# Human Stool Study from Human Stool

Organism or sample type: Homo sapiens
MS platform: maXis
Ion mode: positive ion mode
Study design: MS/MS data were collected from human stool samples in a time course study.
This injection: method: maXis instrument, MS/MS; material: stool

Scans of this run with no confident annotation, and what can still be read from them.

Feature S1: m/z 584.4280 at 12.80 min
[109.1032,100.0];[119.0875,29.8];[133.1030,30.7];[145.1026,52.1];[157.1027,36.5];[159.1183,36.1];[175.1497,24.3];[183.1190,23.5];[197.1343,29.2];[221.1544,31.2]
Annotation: Formula candidates: C36H58NO5+ (score 0.12, explains 96%). Low-mass fragments fit 109.1032 C8H13+.

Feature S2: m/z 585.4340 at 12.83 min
[109.1033,100.0] C8H13+;[119.0868,38.6] C9H11+;[133.1024,30.0] C10H13+;[145.1028,47.5] C11H13+;[157.1034,33.0] C12H13+;[159.1184,33.2] C12H15+;[171.1187,27.9] C13H15+;[175.1503,26.0] C13H19+;[197.1347,28.4] C15H17+;[221.1548,27.6] C14H21O2+
Annotation: Likely formula C40H56O3 ([M+H]+, ion C40H57O3+). Estimated probability 0.81.
Ranked candidates for C40H56O3 [M+H]+: 24% Antheraxanthin, CC(C=CC=C(C)C=CC1=C(C)CC(O)CC1(C)C)=CC=CC=C(C)C=CC=C(C)C=CC12OC1(C)CC(O)CC2(C)C; 21% capsanthin, CC(C=CC=C(C)C=CC(=O)C1(C)CC(O)CC1(C)C)=CC=CC=C(C)C=CC=C(C)C=CC1=C(C)CC(O)CC1(C)C; 4% CC(=O)CCCC(C)(C)C(=O)C=CC(C)=CC=CC(C)=CC=CC=C(C)C=CC=C(C)C=CC12OC1(C)CCCC2(C)C; 51% something else

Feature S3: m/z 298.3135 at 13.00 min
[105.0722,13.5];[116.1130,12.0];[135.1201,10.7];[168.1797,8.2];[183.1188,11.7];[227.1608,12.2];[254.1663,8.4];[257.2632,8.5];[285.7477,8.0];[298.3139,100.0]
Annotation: Ion formula probably C19H40NO+. A better scan would help confirm this.

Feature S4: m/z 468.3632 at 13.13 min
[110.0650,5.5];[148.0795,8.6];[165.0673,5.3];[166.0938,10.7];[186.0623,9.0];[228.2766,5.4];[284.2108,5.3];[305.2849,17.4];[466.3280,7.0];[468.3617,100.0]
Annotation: Not annotated.

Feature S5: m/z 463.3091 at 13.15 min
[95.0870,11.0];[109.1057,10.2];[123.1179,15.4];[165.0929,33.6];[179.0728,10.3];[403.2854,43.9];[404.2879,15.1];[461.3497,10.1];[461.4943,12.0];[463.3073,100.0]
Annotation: Neutral losses: C2H4O2 to 403.2854. Low-mass fragments fit 123.1179 C9H15+, 95.0870 C7H11+.

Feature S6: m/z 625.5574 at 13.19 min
[115.0889,100.0] C5H11N2O+;[116.0723,15.5] C5H10NO2+;[344.3154,14.2] C20H42NO3+;[365.3198,56.0] C22H41N2O2+;[366.3106,32.8];[383.3294,42.0] C22H43N2O3+;[401.3413,16.8] C22H45N2O4+;[622.0359,34.6];[623.0421,26.8];[625.5543,35.3] C37H73N2O5+ precursor
Annotation: Likely formula C37H72N2O5 ([M+H]+, ion C37H73N2O5+). Estimated probability 0.95.
Ranked candidates for C37H72N2O5 [M+H]+: 15% Ornithine-containing lipid, CC(C)CCCCCCCCCCCC(=O)OC(CCCCCCCCCCCC(C)C)CC(=O)NC(CCCN)C(=O)O; 3% CCCCCCCCCCCCCCC(CC(=O)NC(CCCN)C(=O)O)OC(=O)CCCCCCCCCCCC(C)C (in silico); 82% something else

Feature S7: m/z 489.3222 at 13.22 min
[95.0861,4.8] C7H11+;[107.0867,6.6] C8H11+;[121.1002,5.5];[133.1037,4.9];[135.1195,8.1];[149.1352,5.8];[177.1634,5.5];[429.3010,41.8];[430.3023,9.2];[489.3225,100.0] C27H46NaO6+ precursor
Annotation: Ion formula probably C27H46NaO6+. A better scan would help confirm this. Estimated probability 0.77.

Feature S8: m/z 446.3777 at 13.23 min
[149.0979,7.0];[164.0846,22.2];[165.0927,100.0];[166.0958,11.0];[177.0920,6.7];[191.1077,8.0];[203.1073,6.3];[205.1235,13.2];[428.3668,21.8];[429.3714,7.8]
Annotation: Formula candidates: C27H48N3O2+ (score 0.65, explains 94%). If right, neutral C27H47N3O2, [M+H]+. Under C27H48N3O2+: peaks explained: 428.3668 C27H46N3O+, 205.1235 C13H17O2+, 203.1073 C13H15O2+, 191.1077 C12H15O2+, 177.0920 C11H13O2+, 165.0927 C10H13O2+, 149.0979 C10H13O+. Neutral losses: H2O to 428.3668.

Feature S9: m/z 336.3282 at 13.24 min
[95.0865,4.2] C7H11+;[98.0630,4.5];[109.1039,4.4];[123.1152,5.6];[133.1011,4.0] C10H13+;[147.1169,3.9] C11H15+;[154.1246,6.2] C9H16NO+;[168.1371,4.3] C10H18NO+;[280.2652,11.9] C18H34NO+ (loss of C4H8);[336.3279,100.0] C22H42NO+ precursor
Annotation: Tentatively the lipid FA 18:2 amide of isobutylamine (C22H41NO, [M+H]+). Estimated probability 0.51.

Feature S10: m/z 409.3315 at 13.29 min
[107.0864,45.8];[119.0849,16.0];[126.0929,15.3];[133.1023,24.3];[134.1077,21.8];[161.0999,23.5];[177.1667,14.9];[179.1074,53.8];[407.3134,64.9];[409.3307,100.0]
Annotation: Ion formula probably C25H45O4+.

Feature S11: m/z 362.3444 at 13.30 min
[109.0642,4.4] C7H9O+;[109.1029,7.4] C8H13+;[121.1014,4.0] C9H13+;[123.0801,7.1] C8H11O+;[130.0676,4.3];[154.1234,5.5] C9H16NO+;[179.1448,15.9] C12H19O+;[180.1510,4.6];[307.2292,4.3];[362.3439,100.0] C24H44NO+ precursor
Annotation: Ion formula probably C24H44NO+. A better scan would help confirm this. Estimated probability 0.76.

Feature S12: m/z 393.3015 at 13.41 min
[120.0472,5.6];[131.0880,5.5];[149.0244,100.0] C8H5O3+;[149.0523,6.2];[150.0289,12.3];[167.0337,5.8] C8H7O4+;[217.1589,6.2] C15H21O+;[319.2627,6.6] C21H35O2+ (loss of C3H6O2);[348.3313,5.9];[393.3009,29.9] C24H41O4+ precursor
Annotation: Ion formula probably C24H41O4+. Estimated probability 0.66.

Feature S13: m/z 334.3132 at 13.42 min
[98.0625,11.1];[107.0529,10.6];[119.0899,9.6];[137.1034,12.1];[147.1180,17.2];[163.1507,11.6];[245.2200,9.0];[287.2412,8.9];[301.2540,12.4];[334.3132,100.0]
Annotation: Ion formula probably C22H40NO+. A better scan would help confirm this.

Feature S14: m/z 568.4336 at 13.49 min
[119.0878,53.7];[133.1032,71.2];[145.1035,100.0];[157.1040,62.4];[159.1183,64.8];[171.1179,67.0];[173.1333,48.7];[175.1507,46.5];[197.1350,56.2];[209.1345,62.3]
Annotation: No annotation.

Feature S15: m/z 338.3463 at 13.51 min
[95.0885,47.2];[100.0787,58.4];[107.0874,56.7] C8H11+;[109.1034,47.1] C8H13+;[121.1030,46.7] C9H13+;[135.1194,83.9];[149.1339,72.9] C11H17+;[163.1508,42.0];[303.3065,53.4] C22H39+ (loss of H2O + NH3);[338.3444,100.0] C22H44NO+ precursor
Annotation: Tentatively the lipid FA 22:1 amide (C22H43NO, [M+H]+). Estimated probability 0.65.

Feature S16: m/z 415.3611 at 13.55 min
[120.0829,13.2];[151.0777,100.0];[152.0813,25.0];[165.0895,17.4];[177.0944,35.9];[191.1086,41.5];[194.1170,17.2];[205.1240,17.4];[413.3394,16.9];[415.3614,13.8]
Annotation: Ion formula probably C28H47O2+. A better scan would help confirm this.

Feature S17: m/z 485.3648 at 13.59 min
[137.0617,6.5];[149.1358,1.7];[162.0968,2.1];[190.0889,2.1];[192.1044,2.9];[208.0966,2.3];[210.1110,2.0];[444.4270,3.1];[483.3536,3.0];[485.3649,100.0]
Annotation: The ion is C29H50NaO4+. Another ion of the same compound would help confirm this.

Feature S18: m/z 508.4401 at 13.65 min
[127.0766,29.8] C7H11O2+;[139.0770,100.0] C8H11O2+;[167.0716,27.2] C9H11O3+;[177.0916,21.7] C11H13O2+;[208.2064,27.8] C14H26N+;[319.3011,26.6] C22H39O+;[347.3339,27.0] C24H43O+;[417.3740,26.1] C28H49O2+ (loss of C3H9NO2);[445.3713,49.8] C29H49O3+ (loss of C2H9NO);[463.3799,84.7] C29H51O4+ (loss of C2H7N)
Annotation: Ion formula probably C31H58NO4+. Estimated probability 0.83.

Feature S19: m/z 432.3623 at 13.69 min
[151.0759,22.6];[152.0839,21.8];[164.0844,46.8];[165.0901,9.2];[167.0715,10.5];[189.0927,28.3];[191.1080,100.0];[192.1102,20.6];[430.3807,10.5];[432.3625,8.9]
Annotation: Formula candidates: C26H46N3O2+ (score 0.11, explains 76%).

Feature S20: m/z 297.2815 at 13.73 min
[93.0728,34.1];[95.0865,38.5] C7H11+;[107.0879,81.7];[109.1021,41.1] C8H13+;[111.0816,30.8] C7H11O+;[121.1037,100.0];[135.1174,70.3] C10H15+;[149.1336,48.5] C11H17+;[163.1485,40.7] C12H19+;[247.2430,35.9] C18H31+ (loss of CH6O2)
Annotation: The ion is C19H37O2+. Likely class: Fatty Acyls. A better scan would help confirm this. Estimated probability 0.98.

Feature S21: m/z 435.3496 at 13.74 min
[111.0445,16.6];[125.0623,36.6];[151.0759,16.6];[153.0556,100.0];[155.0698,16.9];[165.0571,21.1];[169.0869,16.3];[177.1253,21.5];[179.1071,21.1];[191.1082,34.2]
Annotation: No confident match or formula.

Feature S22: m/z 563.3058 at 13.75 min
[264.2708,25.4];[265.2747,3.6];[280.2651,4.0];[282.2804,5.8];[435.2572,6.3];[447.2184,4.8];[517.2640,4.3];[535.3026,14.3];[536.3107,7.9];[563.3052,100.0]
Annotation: Neutral losses: C2H6O to 517.2640.

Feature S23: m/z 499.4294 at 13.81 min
[149.0298,4.0];[159.0665,4.4];[160.0774,100.0] C10H10NO+;[161.0799,17.2];[165.0898,5.4] C10H13O2+;[210.2235,5.0] C14H28N+;[482.4034,7.2] C32H52NO2+ (loss of NH3)
Annotation: [M+H]+ of C32H54N2O2; probably N-behenoyl-5-hydroxytryptamide, CCCCCCCCCCCCCCCCCCCCCC(=O)NCCc1c[nH]c2ccc(O)cc12 or a near isomer. Estimated probability 0.84.
Ranked candidates for C32H54N2O2 [M+H]+: 84% N-behenoyl-5-hydroxytryptamide, CCCCCCCCCCCCCCCCCCCCCC(=O)NCCc1c[nH]c2ccc(O)cc12; 16% something else

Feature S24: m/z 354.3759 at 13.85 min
[102.0929,2.8] C5H12NO+;[130.1218,3.1] C7H16NO+;[139.1149,3.7];[158.1568,4.2];[177.1280,3.2];[264.2674,3.2];[282.2805,2.9] C18H36NO+ (loss of C5H12);[284.2971,44.6] C18H38NO+ (loss of C5H10);[285.3019,8.4];[354.3756,100.0] C23H48NO+ precursor
Annotation: Likely formula C23H47NO ([M+H]+, ion C23H48NO+). Estimated probability 0.81.
Ranked candidates for C23H47NO [M+H]+: 7% amylamine-C18:0, CCCCCCCCCCCCCCCCCC(=O)NCCCCC; 7% N-(3-methylbutyl)octadecanamide, CCCCCCCCCCCCCCCCCC(=O)NCCC(C)C; 86% something else

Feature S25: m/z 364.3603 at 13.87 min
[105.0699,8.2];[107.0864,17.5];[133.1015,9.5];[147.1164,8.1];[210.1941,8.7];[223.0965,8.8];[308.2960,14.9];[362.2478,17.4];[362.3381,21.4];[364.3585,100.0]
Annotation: The ion is C24H46NO+. A better scan would help confirm this.

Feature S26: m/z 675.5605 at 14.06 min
[141.1314,12.5];[215.1803,8.7] C16H23+;[281.2493,10.0] C18H33O2+;[299.2654,10.2];[300.2625,10.9];[309.2582,10.2] C23H33+;[321.2573,13.4] C24H33+;[355.2711,10.8];[357.2826,100.0] C24H37O2+;[358.2846,28.9]
Annotation: Ion formula probably C42H75O6+. Estimated probability 0.53.

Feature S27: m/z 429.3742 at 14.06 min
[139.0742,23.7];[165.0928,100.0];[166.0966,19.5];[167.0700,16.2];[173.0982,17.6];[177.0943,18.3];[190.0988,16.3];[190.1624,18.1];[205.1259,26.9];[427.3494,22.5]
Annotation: Ion formula probably C29H49O2+. Some main peaks are unassigned, so the spectrum may be mixed.

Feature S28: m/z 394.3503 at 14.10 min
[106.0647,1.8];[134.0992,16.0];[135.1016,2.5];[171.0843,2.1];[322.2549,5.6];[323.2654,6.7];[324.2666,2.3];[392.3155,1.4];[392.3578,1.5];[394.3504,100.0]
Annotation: Ion formula probably C28H44N+.

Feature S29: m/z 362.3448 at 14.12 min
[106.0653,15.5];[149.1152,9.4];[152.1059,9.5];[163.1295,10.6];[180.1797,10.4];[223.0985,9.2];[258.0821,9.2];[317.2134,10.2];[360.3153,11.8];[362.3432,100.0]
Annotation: Ion formula probably C24H44NO+. A better scan would help confirm this.

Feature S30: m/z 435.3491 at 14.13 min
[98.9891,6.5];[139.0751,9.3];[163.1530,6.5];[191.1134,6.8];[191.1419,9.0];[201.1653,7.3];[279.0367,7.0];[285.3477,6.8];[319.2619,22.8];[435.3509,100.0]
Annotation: Unassigned.

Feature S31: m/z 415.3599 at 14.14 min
[121.1041,14.1];[135.1190,18.9] C10H15+;[149.1350,21.2];[151.0775,100.0] C9H11O2+;[152.0809,10.3];[177.0936,38.1] C11H13O2+;[191.1095,25.2] C12H15O2+;[205.1249,10.7] C13H17O2+;[247.2441,30.2] C18H31+;[265.2552,28.4] C18H33O+
Annotation: Ion formula probably C28H47O2+. A better scan would help confirm this. Estimated probability 0.67.
Ranked candidates for C28H46O2 [M+H]+: 10% CC(C)=CCCC(C)CCCC(C)CCCC1(C)CCc2cc(O)c(C)c(C)c2O1; 4% CC(C)=CCCC(C)CCCC(C)CCCC1(C)CCc2c(C)c(O)cc(C)c2O1; 86% something else

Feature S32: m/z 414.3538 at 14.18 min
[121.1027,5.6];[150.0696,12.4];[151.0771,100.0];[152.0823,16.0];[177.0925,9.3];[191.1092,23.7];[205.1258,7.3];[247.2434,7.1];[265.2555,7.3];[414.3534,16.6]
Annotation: Low-mass fragments fit 121.1027 C9H13+.

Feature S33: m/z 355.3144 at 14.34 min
[172.1004,4.8];[174.1186,7.4];[186.1175,11.6];[187.1250,100.0] C12H15N2+;[188.1283,16.2];[199.1257,13.0] C13H15N2+;[200.1347,7.7];[213.1386,5.8] C14H17N2+;[340.2887,9.2];[355.3142,87.2] C24H39N2+ precursor
Annotation: Ion formula probably C24H39N2+. Estimated probability 0.82.

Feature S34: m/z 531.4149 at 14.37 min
[105.0025,100.0] C3H5O2S+;[122.0990,9.9];[160.0829,31.5];[174.1348,9.3];[177.0217,17.2] C6H9O4S+;[236.2411,15.8];[272.1178,10.0];[345.2170,13.2];[457.3780,10.8] C27H53O3S+ (loss of C3H6O2);[529.5648,16.7]
Annotation: Tentatively CCCCCCCCCCCCOC(=O)CCSCCC(=O)OCCCCCCC(O)CCCCC or a related isomer (C30H58O5S, [M+H]+). A better scan would help confirm this. Estimated probability 0.66.
Ranked candidates for C30H58O5S [M+H]+: 17% Didodecyl 3,3'-sulphinylbispropionate, CCCCCCCCCCCCOC(=O)CC[S+]([O-])CCC(=O)OCCCCCCCCCCCC; 7% CCCCCCCCCCCCOC(=O)CCSCCC(=O)OCCCCCCC(O)CCCCC; 3% CCCCCCCCCCCCOC(=O)CCSCC(O)C(=O)OCCCCCCCCCCCC; 73% something else
